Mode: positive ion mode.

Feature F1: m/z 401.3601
85.0306	942
90.0653	623
95.0864	1565 <C7H11+>
96.0911	1065
108.0929	586
121.1012	826 <C9H13+>
132.1031	883
141.0185	1043
145.1022	688 <C11H13+>
169.0128	1145
169.0440	731
183.1740	9263 <C12H23O+>
184.1776	1151
187.0214	1224
201.1836	10000 <C12H25O2+>
202.1879	2281
215.0176	1825
219.1960	1941 <C12H27O3+>
233.0301	702
243.0834	688
271.0801	1710
296.2948	1202
297.3000	731
341.2708	2034
343.2198	608
383.2904	659
399.2672	637
399.3698	623
Result: Best ion formula, uncertain: C24H49O4+. Retention 6.3 min.

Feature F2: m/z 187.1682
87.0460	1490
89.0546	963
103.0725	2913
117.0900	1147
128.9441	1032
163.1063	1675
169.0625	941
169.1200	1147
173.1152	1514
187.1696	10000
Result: Best ion formula, uncertain: C11H23O2+. Retention 5.9 min.

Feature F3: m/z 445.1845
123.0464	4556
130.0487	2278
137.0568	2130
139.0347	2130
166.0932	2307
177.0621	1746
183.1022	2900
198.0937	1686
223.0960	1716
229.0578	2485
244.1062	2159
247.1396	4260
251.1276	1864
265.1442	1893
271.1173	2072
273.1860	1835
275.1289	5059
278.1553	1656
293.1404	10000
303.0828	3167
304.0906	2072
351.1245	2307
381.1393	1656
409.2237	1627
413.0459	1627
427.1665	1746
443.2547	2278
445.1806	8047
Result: Best ion formula, uncertain: C22H30NaO8+. This scan alone may not settle the call. Retention 2.9 min.

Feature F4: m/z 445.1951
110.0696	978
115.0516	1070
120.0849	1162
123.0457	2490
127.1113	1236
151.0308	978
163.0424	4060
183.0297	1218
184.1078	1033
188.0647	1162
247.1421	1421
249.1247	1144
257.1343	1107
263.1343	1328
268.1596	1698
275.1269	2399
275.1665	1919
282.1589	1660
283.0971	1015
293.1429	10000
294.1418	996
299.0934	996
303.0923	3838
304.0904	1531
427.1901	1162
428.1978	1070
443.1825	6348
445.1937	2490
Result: No annotation. Retention 2.8 min.

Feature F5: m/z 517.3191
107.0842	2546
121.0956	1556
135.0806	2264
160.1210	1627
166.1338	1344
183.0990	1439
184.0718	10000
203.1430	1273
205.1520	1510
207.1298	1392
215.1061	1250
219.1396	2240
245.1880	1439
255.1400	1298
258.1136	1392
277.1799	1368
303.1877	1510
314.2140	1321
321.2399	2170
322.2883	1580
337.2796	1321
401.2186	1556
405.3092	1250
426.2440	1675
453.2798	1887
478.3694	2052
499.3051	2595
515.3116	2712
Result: Small ions: 121.0956 C4H13N2O2+. Retention 5.4 min.

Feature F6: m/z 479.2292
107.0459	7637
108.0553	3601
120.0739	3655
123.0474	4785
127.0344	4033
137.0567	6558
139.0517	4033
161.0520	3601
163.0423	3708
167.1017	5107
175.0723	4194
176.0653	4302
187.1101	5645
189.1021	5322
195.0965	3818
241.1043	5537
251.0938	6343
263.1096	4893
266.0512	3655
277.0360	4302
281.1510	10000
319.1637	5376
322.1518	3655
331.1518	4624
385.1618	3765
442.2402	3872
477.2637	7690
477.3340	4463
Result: Best ion formula, uncertain: C25H35O9+. The call may need more than this one scan. Much of the strong signal is not assigned to this ion. Retention 3.2 min.

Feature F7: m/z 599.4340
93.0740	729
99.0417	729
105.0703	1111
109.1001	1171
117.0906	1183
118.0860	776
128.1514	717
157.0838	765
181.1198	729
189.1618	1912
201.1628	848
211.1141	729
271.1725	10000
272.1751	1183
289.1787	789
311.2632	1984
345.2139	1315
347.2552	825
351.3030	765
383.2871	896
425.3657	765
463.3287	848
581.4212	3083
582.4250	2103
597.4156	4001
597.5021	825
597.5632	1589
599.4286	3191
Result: Neutral losses: H2O to 581.4212. Small ions: 118.0860 C5H12NO2+, 105.0703 C8H9+. Retention 8.2 min.

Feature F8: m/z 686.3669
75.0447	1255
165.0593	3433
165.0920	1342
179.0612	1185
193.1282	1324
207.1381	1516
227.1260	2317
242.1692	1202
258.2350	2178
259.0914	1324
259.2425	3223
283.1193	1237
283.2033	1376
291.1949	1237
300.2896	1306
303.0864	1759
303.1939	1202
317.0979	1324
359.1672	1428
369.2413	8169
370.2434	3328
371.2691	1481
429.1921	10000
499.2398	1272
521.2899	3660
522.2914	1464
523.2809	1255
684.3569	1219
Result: Small ions: 165.0920 C10H13O2+, 75.0447 C3H7O2+. Retention 5.5 min.

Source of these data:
Organism or sample type: Homo sapiens
Mass spectrometer: maXis
Preparation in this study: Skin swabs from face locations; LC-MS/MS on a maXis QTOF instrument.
Treatment: Colgate facial cleanser
Time: day 1, 8 hours after first use
Material: facial skin swab
Title: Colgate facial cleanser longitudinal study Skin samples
